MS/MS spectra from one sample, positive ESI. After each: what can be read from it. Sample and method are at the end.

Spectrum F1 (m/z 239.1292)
{"msms": [[223.1962, 14.23], [223.1305, 7.97], [211.0834, 6.44], [197.0827, 12.04, "C10H13O4+ loss of C3H6"], [164.0820, 14.23], [163.0745, 100.00, "C10H11O2+ loss of C3H8O2"], [163.0336, 4.75], [162.9806, 6.78], [139.0753, 10.68, "C8H11O2+"], [117.0519, 6.27], [106.0402, 11.02], [105.0298, 22.55], [102.0453, 4.41], [97.1003, 9.66, "C7H13+"]]}
Assignment: C13H19O4+; most likely C13H18O4 as [M+H]+. No structure assigned. A better scan would help confirm this. Elutes at 5.2 min.
Structure candidates for C13H18O4 [M+H]+, most likely first: 29% 1-(2-hydroxypropoxy)propan-2-yl benzoate, CC(O)COCC(C)OC(=O)c1ccccc1; 10% 3-(3-hydroxypropoxy)propyl benzoate, O=C(OCCCOCCCO)c1ccccc1; 5% 2-(2-hydroxypropoxy)propyl benzoate, CC(O)COC(C)COC(=O)c1ccccc1; 5% 1-(1-hydroxypropan-2-yloxy)propan-2-yl benzoate, CC(CO)OCC(C)OC(=O)c1ccccc1; 3% 2-(1-hydroxypropan-2-yloxy)propyl benzoate, CC(CO)OC(C)COC(=O)c1ccccc1; 48% not listed

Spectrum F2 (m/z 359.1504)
{"msms": [[357.2279, 8.80], [357.1869, 7.13], [342.2639, 4.58], [339.1862, 4.14], [318.0678, 4.14], [309.2241, 4.23], [293.1956, 6.69], [288.1240, 4.40], [270.1346, 6.16], [203.1570, 4.23], [201.0913, 4.84, "C13H13O2+"], [198.1839, 6.34], [198.0697, 5.37], [196.8450, 6.25], [180.0749, 20.86], [180.0412, 9.42], [179.0706, 100.00, "C10H11O3+"], [179.0088, 4.40], [173.0532, 4.40], [169.1174, 7.57], [164.0855, 8.80], [164.0654, 4.49], [163.0756, 88.38, "C10H11O2+"], [163.0352, 5.98], [121.0229, 7.22], [105.0358, 25.71], [100.0873, 6.43]]}
Assignment: C20H23O6+; most likely C20H22O6 as [M+H]+. No structure assigned. A better scan would help confirm this. Elutes at 5.2 min.

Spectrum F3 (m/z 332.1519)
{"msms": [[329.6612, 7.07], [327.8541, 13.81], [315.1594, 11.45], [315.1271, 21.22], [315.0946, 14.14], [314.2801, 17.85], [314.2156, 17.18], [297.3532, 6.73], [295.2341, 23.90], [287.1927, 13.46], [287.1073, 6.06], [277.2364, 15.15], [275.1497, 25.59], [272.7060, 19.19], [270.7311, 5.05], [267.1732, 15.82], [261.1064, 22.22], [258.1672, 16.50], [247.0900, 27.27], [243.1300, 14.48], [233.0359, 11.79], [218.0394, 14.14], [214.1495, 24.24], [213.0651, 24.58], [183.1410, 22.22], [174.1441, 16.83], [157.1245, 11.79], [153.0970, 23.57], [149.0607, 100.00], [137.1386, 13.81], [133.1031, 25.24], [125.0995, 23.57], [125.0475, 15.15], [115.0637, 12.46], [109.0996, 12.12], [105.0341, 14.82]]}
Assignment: Best ion formula, uncertain: C18H22NO5+. A better scan would help confirm this. Some main peaks are unassigned, so the spectrum may be mixed. Elutes at 5.2 min.

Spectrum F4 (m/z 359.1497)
{"msms": [[357.2687, 7.53], [357.2346, 19.96], [357.1836, 4.91], [343.2572, 5.67], [339.2167, 7.85], [301.0292, 4.80], [293.2296, 4.80], [207.1320, 4.91], [201.1520, 6.22], [181.0858, 4.58, "C10H13O3+"], [180.0774, 7.85], [179.0694, 67.09, "C10H11O3+"], [164.0761, 17.13], [163.0744, 100.00, "C10H11O2+"], [149.0548, 6.11], [122.0237, 6.22], [121.0307, 12.10], [105.0335, 6.54, "C7H5O+"], [93.0730, 5.12]]}
Assignment: C20H23O6+; most likely C20H22O6 as [M+H]+. No structure assigned. A better scan would help confirm this. Elutes at 5.3 min.

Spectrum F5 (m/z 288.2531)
{"msms": [[288.2547, 62.01, "precursor"], [227.2072, 9.95], [227.1231, 4.07], [226.2151, 100.00, "C14H28NO+ loss of C2H6O2"], [106.0865, 21.33, "C4H12NO2+"]]}
Assignment: Likely Lauryl diethanolamide, CCCCCCCCCCCC(=O)N(CCO)CCO or a close isomer (C16H33NO3, [M+H]+). A better scan would help confirm this. Elutes at 5.3 min.
Structure candidates for C16H33NO3 [M+H]+, most likely first: 36% Lauryl diethanolamide, CCCCCCCCCCCC(=O)N(CCO)CCO; 64% not listed

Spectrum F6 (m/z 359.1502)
{"msms": [[357.2808, 5.38], [357.2146, 4.94], [357.1678, 4.77], [343.1911, 5.81], [329.2468, 6.07], [325.2716, 4.86], [211.1306, 4.60, "C12H19O3+"], [201.1553, 4.08], [197.0516, 4.08], [166.0323, 5.73], [164.0725, 5.81], [163.0737, 23.50, "C10H11O2+"], [161.0582, 7.81, "C10H9O2+"], [159.1074, 4.08], [150.0630, 22.03], [149.0591, 100.00, "C9H9O2+"], [106.0520, 5.46], [105.0304, 10.49]]}
Assignment: Likely Triethylene glycol dibenzoate, O=C(OCCOCCOCCOC(=O)c1ccccc1)c1ccccc1 (C20H22O6, [M+H]+). A better scan would help confirm this. Elutes at 5.5 min.
Structure candidates for C20H22O6 [M+H]+, most likely first: 77% Triethylene glycol dibenzoate, O=C(OCCOCCOCCOC(=O)c1ccccc1)c1ccccc1; 23% not listed

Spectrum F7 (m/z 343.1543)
{"msms": [[343.1556, 10.53, "precursor"], [283.0278, 10.28], [164.0983, 5.51], [164.0736, 6.67], [163.0747, 100.00, "C10H11O2+"], [163.0371, 8.14, "C9H7O3+"], [153.0890, 4.41], [149.0622, 16.83], [105.0317, 23.19, "C7H5O+"], [105.0045, 5.08], [98.9755, 4.22], [97.0631, 4.41, "C6H9O+"]]}
Assignment: Tentatively Di(propylene glycol) dibenzoate, CC(COCC(C)OC(=O)c1ccccc1)OC(=O)c1ccccc1 (C20H22O5, [M+H]+). Elutes at 5.5 min.
Structure candidates for C20H22O5 [M+H]+, most likely first: 53% Di(propylene glycol) dibenzoate, CC(COCC(C)OC(=O)c1ccccc1)OC(=O)c1ccccc1; 7% 3-(3-benzoyloxypropoxy)propyl benzoate, O=C(OCCCOCCCOC(=O)c1ccccc1)c1ccccc1; 6% 2-(2-benzoyloxypropoxy)propyl benzoate, CC(COC(=O)c1ccccc1)OCC(C)OC(=O)c1ccccc1; 34% not listed

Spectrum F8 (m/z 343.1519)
{"msms": [[341.1876, 16.39], [341.1388, 4.52], [327.2012, 6.59], [307.2629, 4.52], [285.0609, 6.07], [267.0610, 6.97], [193.1125, 4.39], [169.1255, 4.07], [164.0831, 12.66], [163.0746, 100.00, "C10H11O2+"], [160.9692, 4.07], [149.0661, 8.72], [145.1252, 4.00], [105.0308, 13.43]]}
Assignment: Tentatively Di(propylene glycol) dibenzoate, CC(COCC(C)OC(=O)c1ccccc1)OC(=O)c1ccccc1 (C20H22O5, [M+H]+). Elutes at 5.6 min.
Structure candidates for C20H22O5 [M+H]+, most likely first: 54% Di(propylene glycol) dibenzoate, CC(COCC(C)OC(=O)c1ccccc1)OC(=O)c1ccccc1; 5% 2-(2-benzoyloxypropoxy)propyl benzoate, CC(COC(=O)c1ccccc1)OCC(C)OC(=O)c1ccccc1; 41% not listed

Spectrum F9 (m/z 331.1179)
{"msms": [[166.0611, 4.69], [165.0544, 92.87, "C9H9O3+"], [150.0645, 7.25], [149.0592, 100.00, "C9H9O2+"], [121.0279, 17.13, "C7H5O2+"], [105.0330, 17.66, "C7H5O+"]]}
Assignment: C18H19O6+; most likely C18H18O6 as [M+H]+. No structure assigned. Likely class: Benzene and substituted derivatives. A better scan would help confirm this. Elutes at 5.6 min.
Structure candidates for C18H18O6 [M+H]+, most likely first: 7% O=C(OCCOCCOC(=O)c1ccc(O)cc1)c1ccccc1 (in silico); 4% O=C(OCCOCCOC(=O)c1ccccc1O)c1ccccc1 (in silico); 89% not listed

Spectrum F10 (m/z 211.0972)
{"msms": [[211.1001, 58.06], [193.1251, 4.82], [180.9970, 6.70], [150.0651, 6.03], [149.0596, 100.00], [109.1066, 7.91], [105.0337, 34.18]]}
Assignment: Tentative formulas, best first: C11H15O4+, score 0.09. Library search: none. Elutes at 5.7 min.

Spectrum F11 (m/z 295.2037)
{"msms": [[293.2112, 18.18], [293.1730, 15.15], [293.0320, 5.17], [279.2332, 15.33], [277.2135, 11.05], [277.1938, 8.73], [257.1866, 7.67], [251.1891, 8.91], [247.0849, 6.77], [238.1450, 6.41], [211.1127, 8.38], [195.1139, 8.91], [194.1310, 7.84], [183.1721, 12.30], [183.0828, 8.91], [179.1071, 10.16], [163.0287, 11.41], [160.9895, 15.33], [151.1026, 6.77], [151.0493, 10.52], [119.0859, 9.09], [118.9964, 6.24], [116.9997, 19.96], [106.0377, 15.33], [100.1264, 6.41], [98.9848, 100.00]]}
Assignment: Tentative formulas, best first: C14H32O4P+, score 0.11. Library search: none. Elutes at 5.7 min.

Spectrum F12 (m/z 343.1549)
{"msms": [[341.2525, 4.75], [341.1007, 4.97], [307.2691, 5.95], [239.2313, 6.40], [215.0242, 4.22], [177.0883, 15.21], [177.0557, 5.80, "C10H9O3+"], [164.0743, 7.45], [163.0742, 100.00, "C10H11O2+"], [150.0599, 7.23], [149.0609, 15.97, "C9H9O2+"], [141.0558, 4.06, "C7H9O3+"], [127.1119, 6.02, "C8H15O+"], [106.0284, 4.37], [105.0353, 22.06, "C7H5O+"]]}
Assignment: Tentatively Di(propylene glycol) dibenzoate, CC(COCC(C)OC(=O)c1ccccc1)OC(=O)c1ccccc1 (C20H22O5, [M+H]+). Elutes at 5.7 min.
Structure candidates for C20H22O5 [M+H]+, most likely first: 60% Di(propylene glycol) dibenzoate, CC(COCC(C)OC(=O)c1ccccc1)OC(=O)c1ccccc1; 6% 3-(3-benzoyloxypropoxy)propyl benzoate, O=C(OCCCOCCCOC(=O)c1ccccc1)c1ccccc1; 4% 2-(2-benzoyloxypropoxy)propyl benzoate, CC(COC(=O)c1ccccc1)OCC(C)OC(=O)c1ccccc1; 30% not listed

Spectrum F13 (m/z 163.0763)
{"msms": [[163.0743, 100.00, "precursor"], [120.0532, 3.90], [119.0566, 10.22], [105.0719, 5.23], [105.0352, 24.96, "C7H5O+ loss of C3H6O"], [103.0199, 4.14]]}
Assignment: C10H11O2+; most likely C10H10O2 as [M+H]+. No structure assigned. A better scan would help confirm this. Elutes at 5.7 min.
Structure candidates for C10H10O2 [M+H]+, most likely first: 33% 3-methyl-2,4-benzodioxepine, CC1OC=c2ccccc2=CO1; 7% 1-(7-methoxycyclohepta-1,3,4,6-tetraen-1-yl)ethanone, COC1=CC=C=CC=C1C(C)=O; 7% Benzoylacetone, CC(=O)CC(=O)c1ccccc1; 53% not listed

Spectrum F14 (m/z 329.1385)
{"msms": [[164.0782, 9.58], [163.0766, 100.00, "C10H11O2+"], [149.0614, 51.86, "C9H9O2+"], [119.0517, 20.83], [105.0349, 4.35, "C7H5O+"]]}
Assignment: Tentatively 2-(2-benzoyloxyethoxy)ethyl 4-methylbenzoate, Cc1ccc(C(=O)OCCOCCOC(=O)c2ccccc2)cc1 (C19H20O5, [M+H]+). Likely class: Benzene and substituted derivatives. Elutes at 5.7 min.
Structure candidates for C19H20O5 [M+H]+, most likely first: 62% 2-(2-benzoyloxyethoxy)ethyl 4-methylbenzoate, Cc1ccc(C(=O)OCCOCCOC(=O)c2ccccc2)cc1; 38% not listed

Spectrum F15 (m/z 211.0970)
{"msms": [[168.1503, 10.55], [149.0580, 100.00, "C9H9O2+ loss of C2H6O2"], [149.0213, 22.60, "C8H5O3+ loss of C3H10O"], [133.1063, 7.53], [105.0289, 32.57], [104.9923, 4.71], [95.0932, 14.50]]}
Assignment: Likely 2-(2-Hydroxyethoxy)ethyl benzoate, O=C(OCCOCCO)c1ccccc1 (C11H14O4, [M+H]+). A better scan would help confirm this. Elutes at 5.7 min.
Structure candidates for C11H14O4 [M+H]+, most likely first: 77% 2-(2-Hydroxyethoxy)ethyl benzoate, O=C(OCCOCCO)c1ccccc1; 23% not listed

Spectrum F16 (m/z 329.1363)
{"msms": [[313.2077, 5.83], [310.2641, 4.29], [277.2431, 6.71], [227.1175, 4.53], [191.1113, 7.20], [165.0767, 5.83, "C6H13O5+"], [164.0826, 4.13], [163.0767, 100.00, "C10H11O2+"], [157.1207, 5.02], [150.0642, 4.53], [149.0569, 36.57], [119.0491, 15.12, "C8H7O+"], [109.0519, 5.66]]}
Assignment: Best ion formula, uncertain: C19H21O5+. A better scan would help confirm this. Elutes at 5.8 min.

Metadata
Source given for the study: environmental samples
MS platform: maXis
Treatment: cadaver decomposition
Method: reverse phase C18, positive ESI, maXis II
Material: soil swab near human cadaver
Setting: temperate forest facility
Project: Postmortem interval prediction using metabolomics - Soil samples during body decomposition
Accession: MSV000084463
